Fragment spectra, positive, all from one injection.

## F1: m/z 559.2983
98.9835=0.049 <H4O4P+>,121.0640=0.040,133.0851=0.054 <C6H13O3+>,173.0202=0.084 <C3H10O6P+>,184.0718=0.060,215.1774=0.062 <C16H23+>,233.1878=0.057 <C16H25O+>,247.0557=0.065 <C6H16O8P+>,277.2160=0.042,295.2401=0.221 <C22H31+>,313.2511=0.176 <C22H33O+>,329.2458=0.058 <C22H33O2+>,331.2601=0.057 <C22H35O2+>,343.2617=0.070 <C23H35O2+>,369.2757=0.157 <C25H37O2+>,387.2870=1.000 <C25H39O3+>,486.1695=0.043,559.3062=0.061
Interpretation: A weak lead: LPG 22:5, C28H47O9P, [M+H]+. tR 13.2 min.

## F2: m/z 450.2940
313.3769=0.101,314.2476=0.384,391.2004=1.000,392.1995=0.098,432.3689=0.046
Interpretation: Ion formula C22H45NO6P+; adduct and structure open. This scan alone may not settle the call. tR 13.4 min.

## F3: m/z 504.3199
319.1066=0.184 <C17H20O4P+>,321.1996=0.034,375.1691=1.000 <C21H28O4P+>,431.2318=0.197 <C25H36O4P+ (C4H11N lost)>,487.2897=0.034
Interpretation: Ion C29H47NO4P+, likely [M+NH4]+ of C29H43O4P; structure open. tR 12.8 min.
Ranked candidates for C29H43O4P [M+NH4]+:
CC(C)(C)c1cc2c(c(C(C)(C)C)c1)OP(=O)(O)Oc1c(cc(C(C)(C)C)cc1C(C)(C)C)C2, p=0.36
other, p=0.64

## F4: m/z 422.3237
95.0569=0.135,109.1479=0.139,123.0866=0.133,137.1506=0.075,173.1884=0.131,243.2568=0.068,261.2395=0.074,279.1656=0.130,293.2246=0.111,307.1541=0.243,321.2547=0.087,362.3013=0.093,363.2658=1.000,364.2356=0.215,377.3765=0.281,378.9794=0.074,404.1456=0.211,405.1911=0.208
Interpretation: Ion formula C25H44NO4+; adduct and structure open. This scan alone may not settle the call. Much of the strong signal is not assigned to this ion. tR 13.0 min.

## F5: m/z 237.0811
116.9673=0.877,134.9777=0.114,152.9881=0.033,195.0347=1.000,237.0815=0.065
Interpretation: Probably not a sample metabolite as such: calcium adduct ion, CaC8H21O3S+. tR 13.1 min.

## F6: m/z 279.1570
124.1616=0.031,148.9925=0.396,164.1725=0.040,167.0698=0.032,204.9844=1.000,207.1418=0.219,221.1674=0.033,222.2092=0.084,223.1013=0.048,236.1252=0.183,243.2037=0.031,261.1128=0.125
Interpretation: Ion formula probably C16H23O4+. This scan alone may not settle the call. Much of the strong signal is not assigned to this ion. tR 12.9 min.

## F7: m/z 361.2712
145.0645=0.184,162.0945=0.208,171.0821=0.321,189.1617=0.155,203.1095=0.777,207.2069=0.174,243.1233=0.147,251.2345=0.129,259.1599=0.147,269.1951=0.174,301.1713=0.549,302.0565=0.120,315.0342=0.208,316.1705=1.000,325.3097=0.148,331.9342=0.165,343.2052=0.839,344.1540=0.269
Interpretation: Ion formula probably C23H37O3+. Much of the strong signal is not assigned to this ion. tR 12.6 min.

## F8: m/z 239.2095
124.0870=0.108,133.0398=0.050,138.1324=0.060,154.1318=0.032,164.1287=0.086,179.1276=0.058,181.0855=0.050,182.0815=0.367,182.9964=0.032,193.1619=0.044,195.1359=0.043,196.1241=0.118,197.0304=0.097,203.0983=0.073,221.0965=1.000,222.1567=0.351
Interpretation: Ion formula C14H27N2O+; adduct and structure open. This scan alone may not settle the call. Much of the strong signal is not assigned to this ion. tR 12.5 min.

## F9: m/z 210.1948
96.0803=0.044 <C6H10N+>,98.0959=0.223 <C6H12N+>,113.1066=0.079 <C6H13N2+ (C6H11N lost)>,138.1268=0.440 <C9H16N+ (C3H8N2 lost)>,148.1109=0.117,149.1189=0.185 <C10H15N+•>,150.0903=0.154,150.1263=0.034,151.1215=0.039,152.1059=0.063,153.1093=0.120,153.1375=1.000 <C9H17N2+ (C3H7N lost)>,164.1059=0.125,168.0755=0.042,168.1014=0.071,192.1365=0.081,193.1682=0.184 <C12H21N2+ (NH3 lost)>,210.1952=0.398 <C12H24N3+ precursor>
Interpretation: Ion C12H24N3+, likely [M+H]+ of C12H23N3; structure open. tR 13.9 min.

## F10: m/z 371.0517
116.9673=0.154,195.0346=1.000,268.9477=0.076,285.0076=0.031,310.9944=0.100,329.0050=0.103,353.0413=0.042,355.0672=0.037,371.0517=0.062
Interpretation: Reads as metal adduct ion. This scan alone may not settle the call. tR 13.9 min.

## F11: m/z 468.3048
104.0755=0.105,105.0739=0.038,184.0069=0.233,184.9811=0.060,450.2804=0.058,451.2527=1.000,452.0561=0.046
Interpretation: Ion formula probably C22H47NO7P+. Much of the strong signal is not assigned to this ion. tR 14.0 min.

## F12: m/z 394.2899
107.0095=0.124 <C4H4NaO2+>,226.0333=0.032,324.8826=0.035,335.2169=1.000 <C18H32NaO4+ (C3H9N lost)>,394.2945=0.227 <C21H41NNaO4+ precursor>
Interpretation: Likely the lipid CAR 14:0 (C21H41NO4, [M+Na]+). tR 13.4 min.

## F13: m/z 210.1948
96.0800=0.038,98.0959=0.209 <C6H12N+>,113.1064=0.066 <C6H13N2+ (C6H11N lost)>,138.1268=0.366 <C9H16N+ (C3H8N2 lost)>,148.1108=0.098,149.1191=0.131 <C10H15N+•>,150.0903=0.154,152.1057=0.076,153.1089=0.111,153.1375=1.000 <C9H17N2+ (C3H7N lost)>,164.1056=0.120,168.0752=0.031,168.1001=0.032,192.1366=0.086,193.1685=0.158 <C12H21N2+ (NH3 lost)>,210.1949=0.416 <C12H24N3+ precursor>
Interpretation: Ion C12H24N3+, likely [M+H]+ of C12H23N3; structure open. tR 12.8 min.

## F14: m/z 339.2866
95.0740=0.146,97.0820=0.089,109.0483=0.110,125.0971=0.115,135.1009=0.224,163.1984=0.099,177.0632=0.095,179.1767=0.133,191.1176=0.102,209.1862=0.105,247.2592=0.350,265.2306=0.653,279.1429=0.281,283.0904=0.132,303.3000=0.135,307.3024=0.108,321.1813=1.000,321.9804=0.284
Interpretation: Ion formula C21H39O3+; adduct and structure open. This scan alone may not settle the call. Much of the strong signal is not assigned to this ion. tR 14.0 min.

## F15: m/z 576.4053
121.0640=0.274 <C8H9O+>,131.0694=0.048 <C6H11O3+>,133.0851=1.000 <C6H13O3+>,147.0795=0.127 <C10H11O+>,149.0951=0.041 <C10H13O+>,165.0899=0.363 <C10H13O2+>,167.1054=0.039,177.1109=0.252 <C8H17O4+>,191.1052=0.047 <C12H15O2+>,209.1157=0.156 <C12H17O3+>,221.1369=0.040 <C10H21O5+>,233.1882=0.408 <C16H25O+>,259.2042=0.059 <C18H27O+>,277.2142=0.819 <C18H29O2+>,321.2397=0.080,447.2547=0.083 <C22H39O9+>,559.3810=0.057 <C30H55O9+ (NH3 lost)>
Interpretation: [M+NH4]+ of C30H54O9; best candidate, uncertain: Anapoe-X-114, CC(C)(C)CC(C)(C)c1ccc(OCCOCCOCCOCCOCCOCCOCCOCCO)cc1. Likely class: Benzene and substituted derivatives. tR 13.0 min.
Ranked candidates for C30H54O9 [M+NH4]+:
Anapoe-X-114, CC(C)(C)CC(C)(C)c1ccc(OCCOCCOCCOCCOCCOCCOCCOCCO)cc1, p=0.61
other, p=0.39

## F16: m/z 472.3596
103.0746=0.098 <C5H11O2+>,104.1062=0.116,105.1096=0.066,121.0640=0.246 <C8H9O+>,133.0850=0.393,165.0897=0.431 <C10H13O2+>,177.1111=0.070,184.0720=0.121 <C9H12O4+•>,186.0760=0.131,187.0796=0.069,209.1154=0.209 <C12H17O3+>,227.1253=0.065,233.1877=0.066 <C16H25O+>,271.1516=0.059 <C14H23O5+>,277.2138=0.169,315.1779=1.000 <C16H27O6+>,427.3016=0.222 <C24H43O6+ (C2H7N lost)>,472.3586=0.344 <C26H50NO6+ precursor>
Interpretation: Ion C26H50NO6+, likely [M+NH4]+ of C26H46O6; structure open. Likely class: Benzene and substituted derivatives. tR 13.7 min.
Ranked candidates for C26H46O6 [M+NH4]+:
CCOCCOCCOCCOCCOCCOc1ccc(C(C)(C)CC(C)(C)C)cc1, p=0.11
CCCCCCCC(C)(C)c1ccc(OCCOCCOCCOCCOCCO)cc1 (in silico), p=0.03
other, p=0.86

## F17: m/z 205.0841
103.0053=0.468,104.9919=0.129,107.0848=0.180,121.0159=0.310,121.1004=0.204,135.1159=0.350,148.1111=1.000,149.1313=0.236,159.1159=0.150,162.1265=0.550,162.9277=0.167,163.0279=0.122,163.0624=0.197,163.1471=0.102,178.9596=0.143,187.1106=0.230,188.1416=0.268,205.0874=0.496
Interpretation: Ion formula probably C12H13O3+. This spectrum alone may not be enough to confirm it. tR 13.5 min.

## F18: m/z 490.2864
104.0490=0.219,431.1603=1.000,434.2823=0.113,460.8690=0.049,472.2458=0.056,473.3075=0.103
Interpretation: Ion formula C22H46NNaO7P+; adduct and structure open. This scan alone may not settle the call. Much of the strong signal is not assigned to this ion. tR 13.4 min.

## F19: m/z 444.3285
121.0640=0.452 <C8H9O+>,133.0850=0.592,147.0791=0.067 <C10H11O+>,165.0897=0.537 <C10H13O2+>,177.1107=0.110,209.1154=0.234 <C12H17O3+>,227.1258=0.059 <C12H19O4+>,233.1878=0.193 <C16H25O+ from *CCOc1ccc(C(C)(C)CC(C)(C)C)cc1>,271.1539=0.044,277.2140=0.274,315.1780=1.000 <C16H27O6+ from *c1ccc(OCCOCCOCCOCCOCCO)cc1>,325.2730=0.044 <C20H37O3+>,427.3013=0.077 <C24H43O6+ (NH3 lost)>
Interpretation: Likely CC(C)(C)CC(C)(C)c1ccc(OCCOCCOCCOCCOCCO)cc1 (C24H42O6, [M+NH4]+). Likely class: Benzene and substituted derivatives. tR 13.7 min.
Ranked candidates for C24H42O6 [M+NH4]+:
CC(C)(C)CC(C)(C)c1ccc(OCCOCCOCCOCCOCCO)cc1, p=0.71
CCCCCC(C)(C)c1ccc(OCCOCCOCCOCCOCCO)cc1, p=0.04
other, p=0.25

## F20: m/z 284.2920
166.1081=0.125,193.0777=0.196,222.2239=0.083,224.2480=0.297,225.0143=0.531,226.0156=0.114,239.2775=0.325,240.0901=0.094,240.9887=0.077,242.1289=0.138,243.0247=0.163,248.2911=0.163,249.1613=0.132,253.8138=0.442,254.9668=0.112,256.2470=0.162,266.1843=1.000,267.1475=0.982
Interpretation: Ion formula probably C18H38NO+. Much of the strong signal is not assigned to this ion. tR 13.7 min.

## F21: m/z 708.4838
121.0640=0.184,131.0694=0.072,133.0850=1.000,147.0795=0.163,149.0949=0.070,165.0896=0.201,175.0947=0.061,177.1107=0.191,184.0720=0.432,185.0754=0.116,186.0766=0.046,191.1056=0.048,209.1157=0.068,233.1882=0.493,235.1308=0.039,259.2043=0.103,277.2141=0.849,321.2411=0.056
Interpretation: Low-mass fragments fit 149.0949 C10H13O+, 133.0850 C6H13O3+, 131.0694 C6H11O3+, 121.0640 C8H9O+. Possible markers: 133.0850 (polyethylene glycol unit). tR 12.8 min.

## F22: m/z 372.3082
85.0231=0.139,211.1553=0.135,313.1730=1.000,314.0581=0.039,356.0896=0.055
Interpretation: Ion formula probably C21H42NO4+. This scan alone may not settle the call. Much of the strong signal is not assigned to this ion. tR 12.8 min.

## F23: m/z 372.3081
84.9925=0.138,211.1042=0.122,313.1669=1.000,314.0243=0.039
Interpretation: Ion formula probably C21H42NO4+. This scan alone may not settle the call. Much of the strong signal is not assigned to this ion. tR 13.9 min.

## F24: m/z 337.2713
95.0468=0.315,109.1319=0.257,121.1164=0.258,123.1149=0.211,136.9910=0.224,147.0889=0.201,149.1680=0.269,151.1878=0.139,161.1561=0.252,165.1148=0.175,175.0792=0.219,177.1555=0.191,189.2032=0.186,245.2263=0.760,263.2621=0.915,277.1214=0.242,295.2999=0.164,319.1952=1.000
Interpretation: Ion formula C21H37O3+; adduct and structure open. This scan alone may not settle the call. Much of the strong signal is not assigned to this ion. tR 12.5 min.

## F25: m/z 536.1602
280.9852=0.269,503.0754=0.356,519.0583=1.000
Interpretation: Reads as siloxane background ion. This scan alone may not settle the call. tR 13.7 min.

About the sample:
Organism or sample type: Mus musculus
Method: LC-MS/MS lipidomics, HSS T3 column, Velos Orbitrap, positive mode
Material: lung
Strain: C57BL/6J
Data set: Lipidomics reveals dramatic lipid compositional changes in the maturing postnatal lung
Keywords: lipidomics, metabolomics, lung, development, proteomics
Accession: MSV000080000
